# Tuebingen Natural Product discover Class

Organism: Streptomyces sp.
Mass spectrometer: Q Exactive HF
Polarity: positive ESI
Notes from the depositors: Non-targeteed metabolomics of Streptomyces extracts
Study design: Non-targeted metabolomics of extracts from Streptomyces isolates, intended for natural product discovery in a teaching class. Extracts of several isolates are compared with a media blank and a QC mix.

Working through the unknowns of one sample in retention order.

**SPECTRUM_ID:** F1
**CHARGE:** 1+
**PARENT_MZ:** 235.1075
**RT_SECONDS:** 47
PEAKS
57.0705,0.05 = C4H9+
60.0450,0.22 = C2H6NO+
87.0557,0.08 = C3H7N2O+
91.0546,0.10 = C7H7+
114.0424,0.03
120.0809,1.00 = C8H10N+
144.0530,0.03
144.0808,0.09 = C10H10N+
160.0754,0.05 = C10H10NO+
162.0912,0.19 = C10H12NO+
179.1068,0.05 = C11H15O2+
189.1029,0.04 = C11H13N2O+
207.1126,0.33 = C11H15N2O2+
235.1074,0.21 = C12H15N2O3+ precursor
Interpretation: [M+H]+ of C12H14N2O3; a weak lead is CYCLO(-PHE-SER), O=C1NC(Cc2ccccc2)C(=O)NC1CO or something close to it. Class: Carboxylic acids and derivatives. (p = 0.62).
Ranked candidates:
- CYCLO(-PHE-SER), O=C1NC(Cc2ccccc2)C(=O)NC1CO as [M+H]+ (62%)
- Ser-phe, NC(CO)C(=O)NC(Cc1ccccc1)C(=O)O as [M+H-H2O]+ (6%)
- other (32%)

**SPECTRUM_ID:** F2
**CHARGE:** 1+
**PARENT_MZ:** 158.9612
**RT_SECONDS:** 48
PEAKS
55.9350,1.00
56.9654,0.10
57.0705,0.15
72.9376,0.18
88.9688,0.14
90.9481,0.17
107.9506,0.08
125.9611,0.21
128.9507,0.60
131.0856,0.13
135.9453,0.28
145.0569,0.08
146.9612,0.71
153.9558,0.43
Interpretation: Likely inorganic or metal-containing ion. (p = 0.80)

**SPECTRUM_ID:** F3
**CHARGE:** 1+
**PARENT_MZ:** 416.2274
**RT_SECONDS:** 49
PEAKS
57.0340,0.04 = C3H5O+
67.0546,0.05 = C5H7+
83.0493,0.05 = C5H7O+
88.0761,0.07 = C4H10NO+
95.0492,0.05 = C6H7O+
97.0650,0.49 = C6H9O+
100.0759,0.04 = C5H10NO+
109.0647,0.04 = C7H9O+
111.0443,0.26 = C6H7O2+
113.0596,0.05 = C6H9O2+
132.1018,0.36 = C6H14NO2+
158.1174,0.17 = C8H16NO2+
176.1279,1.00 = C8H18NO3+
223.0962,0.07 = C12H15O4+
Interpretation: Best ion formula, uncertain: C20H34NO8+. (p = 0.84)

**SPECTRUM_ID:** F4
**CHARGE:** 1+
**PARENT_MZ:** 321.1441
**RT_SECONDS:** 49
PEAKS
69.0340,0.02
85.0288,0.35 = C4H5O2+
97.0286,0.08 = C5H5O2+
115.0387,0.04
127.0389,0.10 = C6H7O3+
147.0915,1.00 = C9H11N2+
175.0596,0.09 = C7H11O5+
282.7789,0.01
Interpretation: Ion C16H21N2O5+, likely [M+H]+ of C16H20N2O5; structure open. Class: Nucleoside and nucleotide analogues. (p = 0.77).
Ranked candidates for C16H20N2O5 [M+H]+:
- CC(=O)OC1C(O)C(CO)OC1n1cnc2cc(C)c(C)cc21 (in silico) (13%)
- other (87%)

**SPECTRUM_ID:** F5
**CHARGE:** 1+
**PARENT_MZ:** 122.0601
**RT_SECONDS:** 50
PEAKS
53.0391,0.01
68.0502,0.01
79.0547,0.31 = C6H7+
80.0498,0.12 = C5H6N+
80.9455,0.14
92.0502,0.02
94.0656,0.03 = C6H8N+
95.0494,0.04 = C6H7O+
98.9558,0.04
104.0496,0.01
105.0337,0.49 = C7H5O+
112.0395,0.10
116.9663,0.27
122.0602,1.00 = C7H8NO+ precursor
Interpretation: Best ion formula, uncertain: C7H8NO+. (p = 0.74).
Ranked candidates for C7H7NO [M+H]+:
- Benzamide, NC(=O)c1ccccc1 (41%)
- 4-azatricyclo[3.3.0.02,8]oct-6-en-3-one, O=C1NC2C=CC3C1C23 (4%)
- other (55%)

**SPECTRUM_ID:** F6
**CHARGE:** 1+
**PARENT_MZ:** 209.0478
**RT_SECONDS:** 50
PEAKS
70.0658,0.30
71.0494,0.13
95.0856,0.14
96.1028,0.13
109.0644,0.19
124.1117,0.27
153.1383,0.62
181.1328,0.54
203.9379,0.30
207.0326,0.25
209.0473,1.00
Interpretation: Likely inorganic or metal-containing ion. This scan alone may not settle the call. (p = 0.78)

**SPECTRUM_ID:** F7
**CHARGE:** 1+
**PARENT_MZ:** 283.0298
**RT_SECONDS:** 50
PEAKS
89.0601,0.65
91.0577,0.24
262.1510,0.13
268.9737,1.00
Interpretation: Likely inorganic or metal-containing ion. This scan alone may not settle the call. (p = 0.78)

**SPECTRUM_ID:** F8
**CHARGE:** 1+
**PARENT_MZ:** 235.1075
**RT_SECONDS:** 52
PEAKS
57.0705,0.06 = C4H9+
60.0450,0.22 = C2H6NO+
87.0558,0.09 = C3H7N2O+
91.0546,0.11 = C7H7+
114.0423,0.03
120.0809,1.00 = C8H10N+
144.0530,0.04
144.0808,0.09 = C10H10N+
160.0758,0.08 = C10H10NO+
162.0913,0.23 = C10H12NO+
179.1060,0.06 = C11H15O2+
189.1021,0.06 = C11H13N2O+
207.1125,0.32 = C11H15N2O2+
235.1077,0.21 = C12H15N2O3+ precursor
Interpretation: [M+H]+ of C12H14N2O3; a weak lead is CYCLO(-PHE-SER), O=C1NC(Cc2ccccc2)C(=O)NC1CO or something close to it. (p = 0.62).
Ranked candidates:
- CYCLO(-PHE-SER), O=C1NC(Cc2ccccc2)C(=O)NC1CO as [M+H]+ (62%)
- Ser-phe, NC(CO)C(=O)NC(Cc1ccccc1)C(=O)O as [M+H-H2O]+ (6%)
- other (32%)

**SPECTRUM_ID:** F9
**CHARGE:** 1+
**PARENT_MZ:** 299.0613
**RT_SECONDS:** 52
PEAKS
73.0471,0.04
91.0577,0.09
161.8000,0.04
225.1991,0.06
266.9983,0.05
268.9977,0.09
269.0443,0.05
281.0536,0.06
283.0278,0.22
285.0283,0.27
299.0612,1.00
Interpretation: Likely metal adduct ion. (p = 0.52)

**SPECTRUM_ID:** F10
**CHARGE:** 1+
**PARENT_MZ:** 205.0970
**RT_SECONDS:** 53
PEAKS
82.0291,0.02
91.0546,0.07 = C7H7+
103.0545,0.04
105.0702,0.01
114.0424,0.07
120.0809,1.00 = C8H10N+
131.0491,0.09 = C9H7O+
132.0808,0.18 = C9H10N+
148.0755,0.05 = C9H10NO+
160.0754,0.06 = C10H10NO+
177.1019,0.13 = C10H13N2O+
205.0968,0.16 = C11H13N2O2+ precursor
Interpretation: [M+H]+ of C11H12N2O2; a weak lead is O=C1CNC(=O)C(Cc2ccccc2)N1 or something close to it. (p = 0.58).
Ranked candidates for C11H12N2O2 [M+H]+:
- O=C1CNC(=O)C(Cc2ccccc2)N1 (58%)
- other (42%)

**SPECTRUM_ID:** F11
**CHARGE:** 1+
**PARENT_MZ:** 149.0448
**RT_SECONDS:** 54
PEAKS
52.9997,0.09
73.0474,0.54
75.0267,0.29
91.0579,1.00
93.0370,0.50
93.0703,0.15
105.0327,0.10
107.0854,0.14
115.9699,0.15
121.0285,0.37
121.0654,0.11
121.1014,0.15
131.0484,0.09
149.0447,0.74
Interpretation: No formula scored well. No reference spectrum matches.

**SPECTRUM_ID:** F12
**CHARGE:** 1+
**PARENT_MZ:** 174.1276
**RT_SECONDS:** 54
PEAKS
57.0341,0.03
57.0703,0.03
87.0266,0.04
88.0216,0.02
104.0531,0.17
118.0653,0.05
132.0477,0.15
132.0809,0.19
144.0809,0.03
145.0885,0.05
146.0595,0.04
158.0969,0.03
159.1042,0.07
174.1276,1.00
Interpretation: Ion formula C12H16N+; adduct and structure open.

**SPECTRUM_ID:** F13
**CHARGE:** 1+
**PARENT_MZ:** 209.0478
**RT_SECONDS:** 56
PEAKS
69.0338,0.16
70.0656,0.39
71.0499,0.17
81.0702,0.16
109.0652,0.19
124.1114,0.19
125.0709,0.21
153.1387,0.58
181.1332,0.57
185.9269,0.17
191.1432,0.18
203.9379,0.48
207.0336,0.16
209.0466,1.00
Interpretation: Likely inorganic or metal-containing ion. This scan alone may not settle the call. (p = 0.78)

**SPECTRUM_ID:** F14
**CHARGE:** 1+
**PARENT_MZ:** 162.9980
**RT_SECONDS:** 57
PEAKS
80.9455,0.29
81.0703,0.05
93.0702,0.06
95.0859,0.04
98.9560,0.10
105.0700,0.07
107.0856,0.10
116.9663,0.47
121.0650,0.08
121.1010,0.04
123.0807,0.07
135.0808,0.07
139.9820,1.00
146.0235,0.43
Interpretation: Likely inorganic or metal-containing ion. (p = 0.80)

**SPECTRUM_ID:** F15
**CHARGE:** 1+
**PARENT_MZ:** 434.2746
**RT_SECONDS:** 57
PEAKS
69.0340,0.42 = C4H5O+
69.0704,0.06 = C5H9+
97.0651,0.30 = C6H9O+
98.0608,0.04 = C5H8NO+
113.0599,0.74 = C6H9O2+
115.0752,0.08 = C6H11O2+
127.0755,0.06 = C7H11O2+
132.1018,0.20 = C6H14NO2+
145.0856,0.06 = C7H13O3+
158.1173,0.06 = C8H16NO2+
176.1280,1.00 = C8H18NO3+
218.9050,0.21
235.2941,0.04
303.3300,0.08
Interpretation: Ion C21H40NO8+, likely [M+H]+ of C21H39NO8; structure open. Class: Organooxygen compounds. (p = 0.86)
